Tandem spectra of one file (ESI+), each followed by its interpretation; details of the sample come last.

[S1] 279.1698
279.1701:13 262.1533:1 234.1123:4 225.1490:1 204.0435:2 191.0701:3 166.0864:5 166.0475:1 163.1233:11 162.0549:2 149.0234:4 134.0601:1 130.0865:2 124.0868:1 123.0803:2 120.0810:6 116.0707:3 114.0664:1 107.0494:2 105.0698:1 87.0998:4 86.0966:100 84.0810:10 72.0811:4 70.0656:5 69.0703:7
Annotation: C15H23N2O3+; most likely C15H22N2O3 as [M+H]+. No structure assigned. Observed at 126 s.
Ranked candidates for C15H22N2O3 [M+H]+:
H-Ile-Phe, CCC(C)C(N)C(=O)NC(Cc1ccccc1)C(=O)O: 0.21
H-Leu-Phe-OH, CC(C)CC(N)C(=O)NC(Cc1ccccc1)C(=O)O: 0.14
something else: 0.65
Assigned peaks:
69.0703: C5H9+
70.0656: C4H8N+
84.0810: C5H10N+ loss of C10H13NO3
86.0966: C5H12N+ loss of C10H11NO3
120.0810: C8H10N+ loss of C7H13NO3
163.1233: C10H15N2+ loss of C5H8O3
166.0864: C9H12NO2+ loss of C6H11NO
279.1701: C15H23N2O3+ precursor

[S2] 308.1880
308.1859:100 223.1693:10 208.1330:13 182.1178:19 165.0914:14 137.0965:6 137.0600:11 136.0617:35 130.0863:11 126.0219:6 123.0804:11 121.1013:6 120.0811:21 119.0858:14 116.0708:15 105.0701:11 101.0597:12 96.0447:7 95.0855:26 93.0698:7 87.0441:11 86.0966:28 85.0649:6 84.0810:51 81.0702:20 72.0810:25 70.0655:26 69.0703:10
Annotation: Best ion formula, uncertain: C17H26NO4+. Observed at 126 s.
Assigned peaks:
69.0703: C5H9+
70.0655: C4H8N+
72.0810: C4H10N+
81.0702: C6H9+
84.0810: C5H10N+
85.0649: C5H9O+
86.0966: C5H12N+
87.0441: C4H7O2+
93.0698: C7H9+
95.0855: C7H11+
96.0447: C5H6NO+
101.0597: C5H9O2+
105.0701: C8H9+
116.0708: C5H10NO2+ loss of C12H16O2
119.0858: C9H11+ loss of C8H15NO4
120.0811: C8H10N+ loss of C9H16O4
123.0804: C8H11O+ loss of C9H15NO3
130.0863: C6H12NO2+ loss of C11H14O2
137.0600: C8H9O2+ loss of C9H17NO2
137.0965: C9H13O+ loss of C8H13NO3
165.0914: C10H13O2+ loss of C7H13NO2
182.1178: C10H16NO2+ loss of C7H10O2
208.1330: C12H18NO2+ loss of C5H8O2
223.1693: C14H23O2+ loss of C3H3NO2
308.1859: C17H26NO4+ precursor

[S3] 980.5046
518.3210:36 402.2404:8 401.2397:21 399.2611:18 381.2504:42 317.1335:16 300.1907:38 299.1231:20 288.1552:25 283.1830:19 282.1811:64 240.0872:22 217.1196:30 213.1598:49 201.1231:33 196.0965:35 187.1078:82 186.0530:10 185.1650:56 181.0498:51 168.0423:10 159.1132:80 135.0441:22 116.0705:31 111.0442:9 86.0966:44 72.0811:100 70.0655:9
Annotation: Small ions: 116.0705 C5H10NO2+, 86.0966 C5H12N+, 72.0811 C4H10N+, 70.0655 C4H8N+. Commonly read as 86.0966 (leucine or isoleucine immonium), though other structures fit. Observed at 127 s.

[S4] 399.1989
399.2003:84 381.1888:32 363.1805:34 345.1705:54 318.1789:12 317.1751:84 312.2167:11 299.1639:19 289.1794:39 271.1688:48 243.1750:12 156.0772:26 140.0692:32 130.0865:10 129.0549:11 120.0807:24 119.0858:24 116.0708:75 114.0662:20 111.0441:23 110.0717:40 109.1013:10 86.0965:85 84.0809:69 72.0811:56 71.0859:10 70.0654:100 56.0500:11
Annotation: Losses from the precursor: H2O to 381.1888. Small ions: 120.0807 C8H10N+, 119.0858 C9H11+, 116.0708 C5H10NO2+, 109.1013 C8H13+, 86.0965 C5H12N+, 84.0809 C5H10N+, 72.0811 C4H10N+, 71.0859 C5H11+, 70.0654 C4H8N+, 56.0500 C3H6N+. Commonly read as 120.0807 (phenylalanine immonium), 86.0965 (leucine or isoleucine immonium), 84.0809 (lysine or pipecolate immonium), though other structures fit. Observed at 130 s.

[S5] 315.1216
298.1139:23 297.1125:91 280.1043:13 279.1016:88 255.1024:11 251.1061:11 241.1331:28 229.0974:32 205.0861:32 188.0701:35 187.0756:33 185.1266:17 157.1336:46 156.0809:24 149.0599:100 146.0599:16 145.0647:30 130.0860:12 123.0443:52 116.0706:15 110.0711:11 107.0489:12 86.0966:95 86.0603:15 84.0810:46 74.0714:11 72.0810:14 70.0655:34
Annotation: Probably not a sample metabolite as such: calcium adduct ion, CaC12H23N2O5+. Observed at 130 s.

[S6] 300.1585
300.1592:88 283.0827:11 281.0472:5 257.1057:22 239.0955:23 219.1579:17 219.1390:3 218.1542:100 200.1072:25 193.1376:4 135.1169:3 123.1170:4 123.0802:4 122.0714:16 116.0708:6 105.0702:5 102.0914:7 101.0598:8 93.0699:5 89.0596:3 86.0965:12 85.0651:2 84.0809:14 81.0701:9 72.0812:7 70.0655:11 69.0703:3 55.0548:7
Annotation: Formula candidates: C18H22NO3+, score 0.69. Top candidate: [M+H]+ of C18H21NO3. Assuming C18H22NO3+: fragments: 218.1542 C14H20NO+, 200.1072 C13H14NO+, 123.1170 C9H15+, 123.0802 C8H11O+, 116.0708 C5H10NO2+, 105.0702 C8H9+, 102.0914 C5H12NO+, 101.0598 C5H9O2+, 93.0699 C7H9+, 86.0965 C5H12N+, 84.0809 C5H10N+, 81.0701 C6H9+, 72.0812 C4H10N+, 70.0655 C4H8N+, 55.0548 C4H7+. Observed at 132 s.

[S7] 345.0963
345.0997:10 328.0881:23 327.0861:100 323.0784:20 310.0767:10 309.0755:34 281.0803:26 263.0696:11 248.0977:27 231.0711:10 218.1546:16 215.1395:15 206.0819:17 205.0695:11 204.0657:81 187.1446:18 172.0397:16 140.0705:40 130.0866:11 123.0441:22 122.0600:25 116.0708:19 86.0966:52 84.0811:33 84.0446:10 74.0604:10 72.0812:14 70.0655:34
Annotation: Losses from the precursor: H2O to 327.0861, 2 H2O to 309.0755, CH2O2 + H2O to 281.0803. Small ions: 116.0708 C5H10NO2+, 86.0966 C5H12N+, 84.0811 C5H10N+, 84.0446 C4H6NO+, 74.0604 C3H8NO+, 72.0812 C4H10N+, 70.0655 C4H8N+. Commonly read as 86.0966 (leucine or isoleucine immonium), 84.0811 (lysine or pipecolate immonium), 70.0655 (proline immonium), though other structures fit. Observed at 132 s.

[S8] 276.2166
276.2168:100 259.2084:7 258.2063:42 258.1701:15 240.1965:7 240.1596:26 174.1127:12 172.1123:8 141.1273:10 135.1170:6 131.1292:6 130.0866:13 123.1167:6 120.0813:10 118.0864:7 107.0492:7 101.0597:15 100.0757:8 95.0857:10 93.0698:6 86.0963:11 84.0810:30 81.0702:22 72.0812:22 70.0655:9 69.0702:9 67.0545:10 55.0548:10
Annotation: C14H30NO4+; most likely C14H29NO4 as [M+H]+. No structure assigned. Observed at 134 s.
Assigned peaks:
55.0548: C4H7+
67.0545: C5H7+
69.0702: C5H9+
70.0655: C4H8N+
72.0812: C4H10N+
81.0702: C6H9+ loss of C8H21NO4
84.0810: C5H10N+ loss of C9H20O4
86.0963: C5H12N+ loss of C9H18O4
93.0698: C7H9+ loss of C7H21NO4
95.0857: C7H11+ loss of C7H19NO4
100.0757: C5H10NO+ loss of C9H20O3
101.0597: C5H9O2+ loss of C9H21NO2
107.0492: C7H7O+ loss of C7H23NO3
118.0864: C5H12NO2+ loss of C9H18O2
120.0813: C8H10N+ loss of C6H20O4
123.1167: C9H15+ loss of C5H15NO4
130.0866: C6H12NO2+ loss of C8H18O2
135.1170: C10H15+ loss of C4H15NO4
141.1273: C9H17O+ loss of C5H13NO3
174.1127: C8H16NO3+ loss of C6H14O
240.1965: C14H26NO2+ loss of 2 H2O
258.2063: C14H28NO3+ loss of H2O
276.2168: C14H30NO4+ precursor

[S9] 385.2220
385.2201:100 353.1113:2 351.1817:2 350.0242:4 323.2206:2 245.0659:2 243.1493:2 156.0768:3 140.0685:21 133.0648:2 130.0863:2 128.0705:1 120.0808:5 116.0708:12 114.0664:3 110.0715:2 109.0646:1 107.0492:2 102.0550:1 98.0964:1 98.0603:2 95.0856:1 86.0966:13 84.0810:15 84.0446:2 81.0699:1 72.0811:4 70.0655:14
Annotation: Formula candidates: C21H29N4O3+, score 0.17. Small ions: 120.0808 C8H10N+, 116.0708 C5H10NO2+, 102.0550 C4H8NO2+, 98.0964 C6H12N+, 95.0856 C7H11+, 86.0966 C5H12N+, 84.0810 C5H10N+, 84.0446 C4H6NO+, 81.0699 C6H9+, 72.0811 C4H10N+, 70.0655 C4H8N+. Commonly read as 120.0808 (phenylalanine immonium), 86.0966 (leucine or isoleucine immonium), 84.0810 (lysine or pipecolate immonium), though other structures fit. Observed at 134 s.

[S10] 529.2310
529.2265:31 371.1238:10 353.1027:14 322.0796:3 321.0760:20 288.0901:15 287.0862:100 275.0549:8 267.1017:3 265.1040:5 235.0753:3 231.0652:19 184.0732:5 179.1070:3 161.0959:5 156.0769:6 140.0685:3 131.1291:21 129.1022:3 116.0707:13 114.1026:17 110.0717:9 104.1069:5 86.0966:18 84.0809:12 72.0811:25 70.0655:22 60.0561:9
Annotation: Best ion formula, uncertain: C26H33N4O8+. This scan alone may not settle the call. Observed at 136 s.
Ranked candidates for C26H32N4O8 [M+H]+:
NC(Cc1ccccc1)C(=O)NC(CCC(=O)O)C(=O)NC(CO)C(=O)NC(Cc1ccccc1)C(=O)O (in silico): 0.14
something else: 0.86
Assigned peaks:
70.0655: C4H8N+
72.0811: C4H10N+
84.0809: C5H10N+
86.0966: C5H12N+
104.1069: C5H14NO+
110.0717: C5H8N3+
114.1026: C5H12N3+
116.0707: C5H10NO2+
131.1291: C5H15N4+
156.0769: C6H10N3O2+
161.0959: C11H13O+
265.1040: C9H17N2O7+
321.0760: C19H13O5+
353.1027: C20H17O6+ loss of C6H16N4O2
371.1238: C19H19N2O6+ loss of C7H14N2O2
529.2265: C26H33N4O8+ precursor

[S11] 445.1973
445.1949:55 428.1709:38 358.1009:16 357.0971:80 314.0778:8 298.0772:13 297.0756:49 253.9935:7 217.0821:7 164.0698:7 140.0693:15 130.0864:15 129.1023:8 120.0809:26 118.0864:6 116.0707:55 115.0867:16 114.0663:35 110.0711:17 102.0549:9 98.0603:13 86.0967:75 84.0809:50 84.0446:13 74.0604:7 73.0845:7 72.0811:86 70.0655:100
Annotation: Formula candidates: C24H25N6O3+, score 0.18. Losses from the precursor: NH3 to 428.1709. Small ions: 120.0809 C8H10N+, 118.0864 C5H12NO2+, 116.0707 C5H10NO2+, 115.0867 C5H11N2O+, 102.0549 C4H8NO2+, 86.0967 C5H12N+, 84.0809 C5H10N+, 84.0446 C4H6NO+, 74.0604 C3H8NO+, 72.0811 C4H10N+, 70.0655 C4H8N+. Commonly read as 120.0809 (phenylalanine immonium), 86.0967 (leucine or isoleucine immonium), 84.0809 (lysine or pipecolate immonium), though other structures fit. Observed at 138 s.

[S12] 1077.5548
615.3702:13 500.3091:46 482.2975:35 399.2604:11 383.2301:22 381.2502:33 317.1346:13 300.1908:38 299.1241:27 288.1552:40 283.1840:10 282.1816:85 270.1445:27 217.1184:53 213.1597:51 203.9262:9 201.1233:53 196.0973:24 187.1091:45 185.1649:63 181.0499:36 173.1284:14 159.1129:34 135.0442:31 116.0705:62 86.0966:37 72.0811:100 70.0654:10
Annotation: Small ions: 116.0705 C5H10NO2+, 86.0966 C5H12N+, 72.0811 C4H10N+, 70.0654 C4H8N+. Commonly read as 86.0966 (leucine or isoleucine immonium), though other structures fit. Observed at 138 s.

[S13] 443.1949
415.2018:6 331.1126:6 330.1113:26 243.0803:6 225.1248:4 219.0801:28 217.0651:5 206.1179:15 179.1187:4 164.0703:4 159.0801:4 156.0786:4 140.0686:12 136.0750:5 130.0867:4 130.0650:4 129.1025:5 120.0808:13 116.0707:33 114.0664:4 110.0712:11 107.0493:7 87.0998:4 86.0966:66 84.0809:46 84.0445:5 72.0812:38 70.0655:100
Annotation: Best ion formula, uncertain: C25H28N2NaO4+. Another ion of the same compound would help confirm this. Observed at 139 s.
Assigned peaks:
70.0655: C4H8N+
72.0812: C4H10N+
84.0445: C4H6NO+
84.0809: C5H10N+
86.0966: C5H12N+
107.0493: C7H7O+
116.0707: C5H10NO2+
120.0808: C8H10N+
129.1025: C6H13N2O+
130.0867: C6H12NO2+
136.0750: C8H10NO+
140.0686: C5H11NNaO2+
156.0786: C9H11NNa+
159.0801: C11H11O+
206.1179: C12H16NO2+
217.0651: C16H9O+
219.0801: C16H11O+
243.0803: C18H11O+
415.2018: C24H28N2NaO3+ loss of CO

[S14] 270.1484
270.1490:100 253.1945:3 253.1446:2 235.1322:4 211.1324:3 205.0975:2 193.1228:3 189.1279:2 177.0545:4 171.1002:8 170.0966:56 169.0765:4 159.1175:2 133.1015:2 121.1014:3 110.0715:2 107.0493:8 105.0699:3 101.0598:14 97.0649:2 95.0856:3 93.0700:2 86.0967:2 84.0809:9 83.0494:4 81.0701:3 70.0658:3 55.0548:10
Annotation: C17H20NO2+; most likely C17H19NO2 as [M+H]+. No structure assigned. Observed at 140 s.
Ranked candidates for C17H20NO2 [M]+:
O=C(O)CCCC[n+]1cccc(Cc2ccccc2)c1 (in silico): 0.06
O=C(O)CCCC[n+]1ccc(Cc2ccccc2)cc1 (in silico): 0.06
something else: 0.88
Assigned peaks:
55.0548: C4H7+
70.0658: C4H8N+
81.0701: C6H9+ loss of C11H11NO2
83.0494: C5H7O+ loss of C12H13NO
84.0809: C5H10N+ loss of C12H10O2
95.0856: C7H11+ loss of C10H9NO2
101.0598: C5H9O2+ loss of C12H11N
105.0699: C8H9+ loss of C9H11NO2
107.0493: C7H7O+ loss of C10H13NO
170.0966: C12H12N+ loss of C5H8O2
193.1228: C12H17O2+ loss of C5H3N
270.1490: C17H20NO2+ precursor

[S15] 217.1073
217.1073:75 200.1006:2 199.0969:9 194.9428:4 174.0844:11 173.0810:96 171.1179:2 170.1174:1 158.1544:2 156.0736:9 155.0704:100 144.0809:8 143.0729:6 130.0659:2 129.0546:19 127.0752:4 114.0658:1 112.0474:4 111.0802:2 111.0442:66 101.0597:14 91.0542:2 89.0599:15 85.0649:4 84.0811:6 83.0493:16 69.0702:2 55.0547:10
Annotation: [M+H]+ of C10H16O5; best candidate, uncertain: Lactone G (AA-DEG), O=C1CCCCC(=O)OCCOCCO1. Observed at 140 s.
Ranked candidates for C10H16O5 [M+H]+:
Lactone G (AA-DEG), O=C1CCCCC(=O)OCCOCCO1: 0.62
something else: 0.38
Assigned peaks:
55.0547: C4H7+ loss of C6H10O5
83.0493: C5H7O+ loss of C5H10O4
85.0649: C5H9O+ loss of C5H8O4
89.0599: C4H9O2+ loss of C6H8O3
101.0597: C5H9O2+ loss of C5H8O3
111.0442: C6H7O2+ loss of C4H10O3
129.0546: C6H9O3+ loss of C4H8O2
155.0704: C8H11O3+ loss of C2H6O2
173.0810: C8H13O4+ loss of C2H4O
199.0969: C10H15O4+ loss of H2O
217.1073: C10H17O5+ precursor

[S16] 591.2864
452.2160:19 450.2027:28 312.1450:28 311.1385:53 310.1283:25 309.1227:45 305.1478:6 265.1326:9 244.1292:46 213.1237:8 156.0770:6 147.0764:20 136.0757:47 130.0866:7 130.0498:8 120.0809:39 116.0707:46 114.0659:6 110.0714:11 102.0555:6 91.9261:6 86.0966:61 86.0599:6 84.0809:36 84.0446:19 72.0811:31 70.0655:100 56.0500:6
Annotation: Small ions: 130.0498 C5H8NO3+, 120.0809 C8H10N+, 116.0707 C5H10NO2+, 102.0555 C4H8NO2+, 86.0966 C5H12N+, 86.0599 C4H8NO+, 84.0809 C5H10N+, 84.0446 C4H6NO+, 72.0811 C4H10N+, 70.0655 C4H8N+, 56.0500 C3H6N+. Commonly read as 120.0809 (phenylalanine immonium), 86.0966 (leucine or isoleucine immonium), 84.0809 (lysine or pipecolate immonium), though other structures fit. Observed at 141 s.

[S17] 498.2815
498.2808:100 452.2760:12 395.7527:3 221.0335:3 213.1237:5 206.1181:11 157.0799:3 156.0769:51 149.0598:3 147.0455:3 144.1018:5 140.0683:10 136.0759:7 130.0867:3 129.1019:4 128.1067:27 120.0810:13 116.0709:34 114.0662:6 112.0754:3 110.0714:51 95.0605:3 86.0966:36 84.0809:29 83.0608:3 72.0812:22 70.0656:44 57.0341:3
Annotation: Formula candidates: C24H40N3O8+, score 0.52. Top candidate: [M+H]+ of C24H39N3O8. Assuming C24H40N3O8+: main product ions: 452.2760 C23H38N3O6+, 213.1237 C10H17N2O3+, 206.1181 C12H16NO2+, 156.0769 C6H10N3O2+, 149.0598 C9H9O2+, 144.1018 C7H14NO2+, 136.0759 C8H10NO+, 130.0867 C6H12NO2+, 129.1019 C6H13N2O+, 128.1067 C7H14NO+, 120.0810 C8H10N+, 116.0709 C5H10NO2+, 114.0662 C4H8N3O+, 110.0714 C5H8N3+, 95.0605 C5H7N2+, 86.0966 C5H12N+, 84.0809 C5H10N+, 83.0608 C4H7N2+, 72.0812 C4H10N+, 70.0656 C4H8N+, 57.0341 C3H5O+. Losses from the precursor: CH2O2 to 452.2760. Observed at 141 s.

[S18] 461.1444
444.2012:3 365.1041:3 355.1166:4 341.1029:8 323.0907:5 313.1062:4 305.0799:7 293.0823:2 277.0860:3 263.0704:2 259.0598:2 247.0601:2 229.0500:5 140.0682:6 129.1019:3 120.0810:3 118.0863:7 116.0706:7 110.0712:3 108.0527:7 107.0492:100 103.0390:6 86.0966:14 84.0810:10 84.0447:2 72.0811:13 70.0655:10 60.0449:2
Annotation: Small ions: 118.0863 C5H12NO2+, 116.0706 C5H10NO2+, 103.0390 C4H7O3+, 86.0966 C5H12N+, 84.0810 C5H10N+, 72.0811 C4H10N+, 70.0655 C4H8N+. Observed at 141 s.

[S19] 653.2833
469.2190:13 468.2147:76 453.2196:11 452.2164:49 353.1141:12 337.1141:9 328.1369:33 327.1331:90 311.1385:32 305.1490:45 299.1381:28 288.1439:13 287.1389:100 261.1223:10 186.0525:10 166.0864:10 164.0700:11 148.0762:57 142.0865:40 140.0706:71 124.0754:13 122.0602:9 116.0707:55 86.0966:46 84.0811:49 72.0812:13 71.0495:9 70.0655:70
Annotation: Formula candidates: C36H40F3N2O6+, score 0.39. Small ions: 116.0707 C5H10NO2+, 86.0966 C5H12N+, 84.0811 C5H10N+, 72.0812 C4H10N+, 70.0655 C4H8N+. Commonly read as 86.0966 (leucine or isoleucine immonium), 84.0811 (lysine or pipecolate immonium), 70.0655 (proline immonium), though other structures fit. Observed at 142 s.

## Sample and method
Source: Mus musculus
Mass spectrometer: Q Exactive
Preparation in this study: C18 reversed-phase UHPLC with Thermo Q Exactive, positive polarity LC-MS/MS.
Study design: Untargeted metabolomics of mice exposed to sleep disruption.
Treatment: sleep disruption (group not specified)
Strain: C57BL/6N
Method: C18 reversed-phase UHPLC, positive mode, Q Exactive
Project: ONR MouseStudy
Accession: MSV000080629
